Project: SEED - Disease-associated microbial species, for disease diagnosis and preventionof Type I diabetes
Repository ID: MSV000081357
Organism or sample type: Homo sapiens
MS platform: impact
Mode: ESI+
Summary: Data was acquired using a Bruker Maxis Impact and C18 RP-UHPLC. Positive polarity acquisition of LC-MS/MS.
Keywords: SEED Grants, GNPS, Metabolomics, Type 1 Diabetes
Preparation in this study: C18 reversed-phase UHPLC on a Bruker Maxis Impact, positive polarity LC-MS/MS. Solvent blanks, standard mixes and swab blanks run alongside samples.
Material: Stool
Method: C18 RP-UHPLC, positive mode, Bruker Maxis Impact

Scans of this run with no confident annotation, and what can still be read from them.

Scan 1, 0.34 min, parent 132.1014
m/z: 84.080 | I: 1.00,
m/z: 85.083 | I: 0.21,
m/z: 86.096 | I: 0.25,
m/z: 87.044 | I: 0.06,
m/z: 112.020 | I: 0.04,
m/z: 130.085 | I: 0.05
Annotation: Ion C6H14NO2+, likely [M+H]+ of C6H13NO2; structure open. Estimated probability 0.86.
Peak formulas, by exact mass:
- 87.044 C4H7O2+ loss of C2H7N
- 86.096 C5H12N+ loss of CH2O2
- 84.080 C5H10N+ loss of CH4O2
Candidates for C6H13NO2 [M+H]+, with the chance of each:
- N-Methylvaline, CNC(C(=O)O)C(C)C, p=0.09
- Leucine, CC(C)CC(N)C(=O)O, p=0.08
- other, p=0.83

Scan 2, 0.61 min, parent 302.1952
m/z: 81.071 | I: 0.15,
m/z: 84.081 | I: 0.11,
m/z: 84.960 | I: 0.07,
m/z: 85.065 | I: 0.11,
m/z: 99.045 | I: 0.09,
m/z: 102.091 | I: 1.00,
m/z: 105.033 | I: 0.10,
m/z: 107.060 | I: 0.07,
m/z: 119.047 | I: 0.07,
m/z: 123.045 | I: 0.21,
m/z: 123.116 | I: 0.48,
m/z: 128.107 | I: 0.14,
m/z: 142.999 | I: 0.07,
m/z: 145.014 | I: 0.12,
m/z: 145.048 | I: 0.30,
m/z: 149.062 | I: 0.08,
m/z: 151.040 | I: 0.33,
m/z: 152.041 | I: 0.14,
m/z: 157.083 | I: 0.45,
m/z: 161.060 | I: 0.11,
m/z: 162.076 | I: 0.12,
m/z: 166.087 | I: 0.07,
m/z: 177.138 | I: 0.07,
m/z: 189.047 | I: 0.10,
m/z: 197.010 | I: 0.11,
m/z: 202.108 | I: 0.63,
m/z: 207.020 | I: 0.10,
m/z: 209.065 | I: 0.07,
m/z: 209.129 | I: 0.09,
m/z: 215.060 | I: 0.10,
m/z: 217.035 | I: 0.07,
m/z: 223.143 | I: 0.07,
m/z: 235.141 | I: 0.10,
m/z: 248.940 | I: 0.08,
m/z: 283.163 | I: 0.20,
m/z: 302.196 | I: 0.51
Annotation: Ion formula probably C15H28NO5+. Estimated probability 0.54.
Peak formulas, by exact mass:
- 302.196 C15H28NO5+ (precursor)
- 202.108 C9H16NO4+ loss of C6H12O
- 166.087 C9H12NO2+ loss of C6H16O3
- 162.076 C6H12NO4+ loss of C9H16O
- 161.060 C10H9O2+ loss of C5H19NO3
- 151.040 C8H7O3+ loss of C7H21NO2
- 145.048 C6H9O4+ loss of C9H19NO
- 145.014 C5H5O5+ loss of C10H23N
- 142.999 C5H3O5+ loss of C10H25N
- 128.107 C7H14NO+ loss of C8H14O4
- 123.116 C9H15+ loss of C6H13NO5
- 123.045 C7H7O2+ loss of C8H21NO3
- 119.047 C8H7O+ loss of C7H21NO4
- 105.033 C7H5O+ loss of C8H23NO4
- 102.091 C5H12NO+
- 99.045 C5H7O2+
- 85.065 C5H9O+
- 84.081 C5H10N+
- 81.071 C6H9+

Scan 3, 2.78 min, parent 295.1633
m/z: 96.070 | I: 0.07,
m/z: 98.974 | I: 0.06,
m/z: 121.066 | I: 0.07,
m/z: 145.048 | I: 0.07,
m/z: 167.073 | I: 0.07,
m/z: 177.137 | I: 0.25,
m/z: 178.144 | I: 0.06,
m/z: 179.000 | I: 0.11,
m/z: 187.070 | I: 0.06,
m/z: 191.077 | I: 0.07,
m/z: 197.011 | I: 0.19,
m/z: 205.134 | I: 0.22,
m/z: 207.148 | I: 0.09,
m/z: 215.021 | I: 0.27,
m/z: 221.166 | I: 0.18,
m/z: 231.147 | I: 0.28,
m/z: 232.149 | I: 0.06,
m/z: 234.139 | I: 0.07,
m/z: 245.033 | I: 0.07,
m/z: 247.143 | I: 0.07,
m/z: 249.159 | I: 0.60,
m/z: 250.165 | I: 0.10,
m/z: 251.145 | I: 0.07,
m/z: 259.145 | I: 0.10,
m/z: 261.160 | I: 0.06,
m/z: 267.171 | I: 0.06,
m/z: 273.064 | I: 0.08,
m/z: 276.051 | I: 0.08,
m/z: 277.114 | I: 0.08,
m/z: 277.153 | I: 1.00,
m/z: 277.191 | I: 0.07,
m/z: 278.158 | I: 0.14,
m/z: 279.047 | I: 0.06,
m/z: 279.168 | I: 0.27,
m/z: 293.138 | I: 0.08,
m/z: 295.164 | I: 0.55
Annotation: Ion formula probably C15H23N2O4+. Estimated probability 0.55.
Peak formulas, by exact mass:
- 295.164 C15H23N2O4+ (precursor)
- 277.153 C15H21N2O3+ loss of H2O
- 267.171 C14H23N2O3+ loss of CO
- 259.145 C15H19N2O2+ loss of 2 H2O
- 249.159 C14H21N2O2+ loss of CH2O2
- 247.143 C14H19N2O2+ loss of CH4O2
- 231.147 C14H19N2O+ loss of CH2O2 + H2O
- 221.166 C13H21N2O+ loss of C2H2O3
- 207.148 C12H19N2O+ loss of C3H4O3
- 205.134 C12H17N2O+ loss of C3H6O3
- 187.070 C7H11N2O4+ loss of C8H12
- 177.137 C11H17N2+ loss of C4H6O4
- 145.048 C6H9O4+ loss of C9H14N2
- 121.066 C8H9O+ loss of C7H14N2O3
